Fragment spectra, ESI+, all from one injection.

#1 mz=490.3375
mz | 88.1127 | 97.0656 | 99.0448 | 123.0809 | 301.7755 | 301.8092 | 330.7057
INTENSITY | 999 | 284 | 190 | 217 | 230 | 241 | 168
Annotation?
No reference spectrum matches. Ranked ion formulas (unconfirmed): C25H48NO8+ 0.61. Assuming C25H48NO8+: peaks explained: 123.0809 C8H11O+, 99.0448 C5H7O2+, 97.0656 C6H9O+, 88.1127 C5H14N+. The spectrum may be mixed. Elutes at 0.7 min. CE 40.

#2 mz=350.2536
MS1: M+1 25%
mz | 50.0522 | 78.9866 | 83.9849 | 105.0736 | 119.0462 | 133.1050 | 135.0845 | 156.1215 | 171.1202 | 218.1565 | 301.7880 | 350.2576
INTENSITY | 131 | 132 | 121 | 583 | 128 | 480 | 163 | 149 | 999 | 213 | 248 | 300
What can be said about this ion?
The ion is C17H36NO6+. Another ion of the same compound would help confirm this. Some main peaks are unassigned, so the spectrum may be mixed. Elutes at 0.8 min. CE 40.

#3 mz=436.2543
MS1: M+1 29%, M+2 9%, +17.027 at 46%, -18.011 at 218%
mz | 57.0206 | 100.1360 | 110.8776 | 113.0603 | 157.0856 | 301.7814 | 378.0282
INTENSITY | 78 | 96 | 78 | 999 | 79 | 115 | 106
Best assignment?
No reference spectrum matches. Ranked ion formulas (unconfirmed): C20H38NO9+ 0.12. Small ions: 113.0603 C6H9O2+. Elutes at 0.7 min. CE 40.

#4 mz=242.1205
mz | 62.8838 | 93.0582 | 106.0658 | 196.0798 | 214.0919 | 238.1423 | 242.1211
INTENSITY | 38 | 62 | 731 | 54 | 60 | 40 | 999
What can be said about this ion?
C12H20NO2S+; most likely C12H19NO2S as [M+H]+. No structure assigned. A better scan would help confirm this. Elutes at 0.8 min. CE 40.
Assigned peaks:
106.0658 = C7H8N+
196.0798 = C10H14NOS+
214.0919 = C10H16NO2S+
242.1211 = C12H20NO2S+ precursor

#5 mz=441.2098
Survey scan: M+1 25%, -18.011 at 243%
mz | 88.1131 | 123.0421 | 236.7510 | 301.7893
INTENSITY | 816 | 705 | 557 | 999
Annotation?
The ion is C20H34NaO9+. Another ion of the same compound would help confirm this. Some main peaks are unassigned, so the spectrum may be mixed. Elutes at 0.7 min. CE 40.

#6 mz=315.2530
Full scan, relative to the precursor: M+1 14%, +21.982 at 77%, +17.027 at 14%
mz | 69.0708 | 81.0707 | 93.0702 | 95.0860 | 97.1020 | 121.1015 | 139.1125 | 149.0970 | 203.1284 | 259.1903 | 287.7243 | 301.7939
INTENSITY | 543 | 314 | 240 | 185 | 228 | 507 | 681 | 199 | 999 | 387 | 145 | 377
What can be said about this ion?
Likely Dibutyl sebacate, CCCCOC(=O)CCCCCCCCC(=O)OCCCC (C18H34O4, [M+H]+). Class: Fatty Acyls. Elutes at 0.7 min. CE 40.
Assigned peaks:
69.0708 = C5H9+
81.0707 = C6H9+
93.0702 = C7H9+
95.0860 = C7H11+
97.1020 = C7H13+
121.1015 = C9H13+
139.1125 = C9H15O+
149.0970 = C10H13O+
203.1284 = C10H19O4+
Chance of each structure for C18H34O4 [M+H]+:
0.87 Dibutyl sebacate, CCCCOC(=O)CCCCCCCCC(=O)OCCCC
0.13 not listed

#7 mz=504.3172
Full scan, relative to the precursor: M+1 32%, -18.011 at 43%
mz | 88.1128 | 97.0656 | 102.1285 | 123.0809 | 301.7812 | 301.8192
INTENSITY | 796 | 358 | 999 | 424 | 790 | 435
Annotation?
Best ion formula, uncertain: C25H46NO9+. Elutes at 0.7 min. CE 40.
Assigned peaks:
88.1128 = C5H14N+
97.0656 = C6H9O+
102.1285 = C6H16N+
123.0809 = C8H11O+
Chance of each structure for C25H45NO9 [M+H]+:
0.37 Pederin, C=C1CC(OC)(C(O)C(=O)NC(OC)C2CC(O)C(C)(C)C(CC(COC)OC)O2)OC(C)C1C
0.63 not listed

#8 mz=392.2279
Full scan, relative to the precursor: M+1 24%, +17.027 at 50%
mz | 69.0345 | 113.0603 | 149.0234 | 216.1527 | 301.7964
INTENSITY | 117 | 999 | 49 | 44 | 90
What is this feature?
Tentatively C=C(C)C(=O)OCCOCCOCCOCCOCCOC(=O)C(=C)C or a related isomer (C18H30O8, [M+NH4]+). Class: Carboxylic acids and derivatives. Elutes at 0.7 min. CE 40.
Assigned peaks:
69.0345 = C4H5O+
113.0603 = C6H9O2+
149.0234 = C8H5O3+
Chance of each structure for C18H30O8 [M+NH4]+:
0.30 C=C(C)C(=O)OCCOCCOCCOCCOCCOC(=O)C(=C)C
0.70 not listed

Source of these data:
Instrument: Thermo Q Exactive HF hybrid Orbitrap
Run type: blank
Title: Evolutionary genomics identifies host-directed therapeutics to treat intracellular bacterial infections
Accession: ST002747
